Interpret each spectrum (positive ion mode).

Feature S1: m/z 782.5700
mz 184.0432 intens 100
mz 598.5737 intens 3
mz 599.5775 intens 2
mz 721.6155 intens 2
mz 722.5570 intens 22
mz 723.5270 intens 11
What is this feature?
Best ion formula, uncertain: C44H81NO8P+. Class: Glycerophospholipids. Elutes at 53.2 min.

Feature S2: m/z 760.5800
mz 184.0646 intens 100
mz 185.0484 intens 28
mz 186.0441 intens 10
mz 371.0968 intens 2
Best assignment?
Best ion formula, uncertain: C42H83NO8P+. Another ion of the same compound would help confirm this. Elutes at 53.7 min.
Assigned peaks: 186.0441 C8H11O3P+•

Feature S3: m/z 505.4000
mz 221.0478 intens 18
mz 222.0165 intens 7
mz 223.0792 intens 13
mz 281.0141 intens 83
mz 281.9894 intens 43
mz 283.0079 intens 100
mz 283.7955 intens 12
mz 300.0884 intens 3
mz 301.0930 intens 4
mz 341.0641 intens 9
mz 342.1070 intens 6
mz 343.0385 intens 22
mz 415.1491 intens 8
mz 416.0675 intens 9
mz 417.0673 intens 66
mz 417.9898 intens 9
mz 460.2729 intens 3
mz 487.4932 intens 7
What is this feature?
Likely siloxane background ion. A better scan would help confirm this. Elutes at 53.8 min.

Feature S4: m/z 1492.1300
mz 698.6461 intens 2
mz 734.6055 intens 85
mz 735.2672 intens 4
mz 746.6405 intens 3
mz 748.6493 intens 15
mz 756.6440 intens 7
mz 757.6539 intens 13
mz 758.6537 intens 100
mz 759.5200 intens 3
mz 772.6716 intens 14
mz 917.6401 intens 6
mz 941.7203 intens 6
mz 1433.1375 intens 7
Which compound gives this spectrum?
Best ion formula, uncertain: C82H161N2O16P2+. Another ion of the same compound would help confirm this. Much of the strong signal is not assigned to this ion. Elutes at 54.1 min.

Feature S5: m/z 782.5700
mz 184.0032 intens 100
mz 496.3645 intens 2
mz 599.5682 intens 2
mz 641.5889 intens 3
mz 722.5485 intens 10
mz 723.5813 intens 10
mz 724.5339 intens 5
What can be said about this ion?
Likely the lipid PC 36:4 (C44H80NO8P, [M+H]+). Elutes at 54.3 min.
Assigned peaks: 722.5485 C42H77NO6P+ loss of C2H4O2

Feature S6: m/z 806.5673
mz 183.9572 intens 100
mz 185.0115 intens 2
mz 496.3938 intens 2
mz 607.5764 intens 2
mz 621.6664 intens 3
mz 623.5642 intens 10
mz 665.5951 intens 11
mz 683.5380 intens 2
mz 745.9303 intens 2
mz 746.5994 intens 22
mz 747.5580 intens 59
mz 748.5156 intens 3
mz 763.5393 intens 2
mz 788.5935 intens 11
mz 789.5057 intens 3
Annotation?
Best ion formula, uncertain: C44H82NNaO8P+. Another ion of the same compound would help confirm this. Elutes at 55.0 min.

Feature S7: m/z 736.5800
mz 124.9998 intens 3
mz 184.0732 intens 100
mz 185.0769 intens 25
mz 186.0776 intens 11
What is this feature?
Tentatively the lipid PC O-32:0;O (C40H82NO8P, [M+H]+). Elutes at 55.0 min.
Assigned peaks: 184.0732 C5H15NO4P+

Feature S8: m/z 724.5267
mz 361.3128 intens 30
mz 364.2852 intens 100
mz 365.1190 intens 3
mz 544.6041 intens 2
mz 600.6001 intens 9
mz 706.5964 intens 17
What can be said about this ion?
Best ion formula, uncertain: C41H75NO7P+. A better scan would help confirm this. Elutes at 56.2 min.
Assigned peaks: 364.2852 C22H38NO3+

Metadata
Organism: Mus musculus
Instrument: LTQ Orbitrap Velos
Study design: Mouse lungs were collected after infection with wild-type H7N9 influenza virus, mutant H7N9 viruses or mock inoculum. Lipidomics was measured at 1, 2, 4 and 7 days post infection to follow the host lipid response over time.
Sample metadata: material: lung; method: lipidomics LC-MS/MS positive mode, LTQ Orbitrap Velos; time: 4 days
Study: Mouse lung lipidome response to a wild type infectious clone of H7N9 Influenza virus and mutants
Tags: omics, lipidomics, H7N9
Repository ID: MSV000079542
